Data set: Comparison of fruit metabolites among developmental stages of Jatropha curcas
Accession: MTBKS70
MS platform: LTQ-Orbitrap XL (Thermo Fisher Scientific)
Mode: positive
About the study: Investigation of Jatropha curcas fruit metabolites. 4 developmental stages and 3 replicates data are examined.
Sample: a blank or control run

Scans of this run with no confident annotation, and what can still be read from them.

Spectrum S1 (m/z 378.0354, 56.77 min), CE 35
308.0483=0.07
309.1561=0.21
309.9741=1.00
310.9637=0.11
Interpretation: Reads as inorganic or metal-containing ion. This scan alone may not settle the call. Confidence 0.78.

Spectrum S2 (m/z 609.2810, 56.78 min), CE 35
174.1661=0.03
195.0650=0.16 C10H11O4+
224.0977=0.03
236.1800=0.07
336.2334=0.02
365.2114=0.12 C24H29O3+
366.2516=0.06
368.1110=0.12 C20H18NO6+
369.2071=0.03
397.2502=1.00
398.2235=0.26
399.3122=0.04
434.2023=0.02
436.1432=0.13 C24H22NO7+
437.1820=0.03
448.2330=1.00 C24H34NO7+
449.2126=0.22
450.2923=0.04
577.2368=0.22
578.3022=0.08
591.3022=0.03
592.3019=0.03
Interpretation: Tentatively Reserpine, COC(=O)C1C2CC3c4[nH]c5cc(OC)ccc5c4CCN3CC2CC(OC(=O)c2cc(OC)c(OC)c(OC)c2)C1OC (C33H40N2O9, [M+H]+). This scan alone may not settle the call. Confidence 0.52.
Structure candidates for C33H40N2O9 [M+H]+, most likely first: Reserpine, COC(=O)C1C2CC3c4[nH]c5cc(OC)ccc5c4CCN3CC2CC(OC(=O)c2cc(OC)c(OC)c(OC)c2)C1OC 52%; Methoserpidine, COC(=O)C1C2CC3c4[nH]c5ccc(OC)cc5c4CCN3CC2CC(OC(=O)c2cc(OC)c(OC)c(OC)c2)C1OC 11%; something else 37%

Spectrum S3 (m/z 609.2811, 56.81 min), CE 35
174.0897=0.03
195.1341=0.16 C7H19N2O4+
224.1442=0.03
236.1376=0.07
365.2549=0.13
366.3122=0.04
368.1028=0.10
369.2081=0.03
380.2967=0.02
397.2354=0.98
398.2672=0.24 C25H36NO3+
399.3066=0.03
434.2546=0.03
436.1889=0.14
437.2572=0.03
448.2489=1.00 C28H34NO4+
449.3010=0.22 C30H41O3+
450.2400=0.03
577.2543=0.21 C32H37N2O8+ (loss of CH4O)
578.2154=0.09
579.3724=0.03
592.2576=0.03
Interpretation: Tentatively Reserpine, COC(=O)C1C2CC3c4[nH]c5cc(OC)ccc5c4CCN3CC2CC(OC(=O)c2cc(OC)c(OC)c(OC)c2)C1OC (C33H40N2O9, [M+H]+). This scan alone may not settle the call. Confidence 0.52.
Structure candidates for C33H40N2O9 [M+H]+, most likely first: Reserpine, COC(=O)C1C2CC3c4[nH]c5cc(OC)ccc5c4CCN3CC2CC(OC(=O)c2cc(OC)c(OC)c(OC)c2)C1OC 52%; Methoserpidine, COC(=O)C1C2CC3c4[nH]c5ccc(OC)cc5c4CCN3CC2CC(OC(=O)c2cc(OC)c(OC)c(OC)c2)C1OC 11%; something else 37%

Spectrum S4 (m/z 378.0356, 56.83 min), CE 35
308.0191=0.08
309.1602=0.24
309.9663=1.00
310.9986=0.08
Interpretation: Reads as inorganic or metal-containing ion. This scan alone may not settle the call. Confidence 0.78.

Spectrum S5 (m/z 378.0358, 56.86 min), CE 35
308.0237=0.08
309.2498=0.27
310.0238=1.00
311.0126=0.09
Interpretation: Reads as inorganic or metal-containing ion. This scan alone may not settle the call. Confidence 0.78.

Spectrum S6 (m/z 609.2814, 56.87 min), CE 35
174.1422=0.03
192.1428=0.02
195.0910=0.17 C13H11N2+
224.1592=0.03
236.1810=0.08
365.2715=0.13
366.3157=0.04
368.1448=0.12
369.2085=0.03
397.2227=0.94 C21H33O7+
398.2565=0.25
399.2496=0.04
434.2188=0.03
436.1633=0.13
437.2499=0.04
448.2401=1.00
449.2266=0.25
450.2463=0.04
577.2734=0.25
578.2741=0.07
591.2449=0.03
592.2226=0.03
Interpretation: Tentatively Reserpine, COC(=O)C1C2CC3c4[nH]c5cc(OC)ccc5c4CCN3CC2CC(OC(=O)c2cc(OC)c(OC)c(OC)c2)C1OC (C33H40N2O9, [M+H]+). This scan alone may not settle the call. Confidence 0.52.
Structure candidates for C33H40N2O9 [M+H]+, most likely first: Reserpine, COC(=O)C1C2CC3c4[nH]c5cc(OC)ccc5c4CCN3CC2CC(OC(=O)c2cc(OC)c(OC)c(OC)c2)C1OC 52%; Methoserpidine, COC(=O)C1C2CC3c4[nH]c5ccc(OC)cc5c4CCN3CC2CC(OC(=O)c2cc(OC)c(OC)c(OC)c2)C1OC 11%; something else 37%

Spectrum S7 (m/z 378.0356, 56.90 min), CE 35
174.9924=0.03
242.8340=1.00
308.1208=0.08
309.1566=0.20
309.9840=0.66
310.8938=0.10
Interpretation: Reads as inorganic or metal-containing ion. Confidence 0.65.

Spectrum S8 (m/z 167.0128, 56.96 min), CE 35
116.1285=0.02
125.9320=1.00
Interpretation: Reads as inorganic or metal-containing ion. Confidence 0.65.

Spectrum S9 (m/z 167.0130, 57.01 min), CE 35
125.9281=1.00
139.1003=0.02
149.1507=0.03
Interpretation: Reads as inorganic or metal-containing ion. Confidence 0.65.
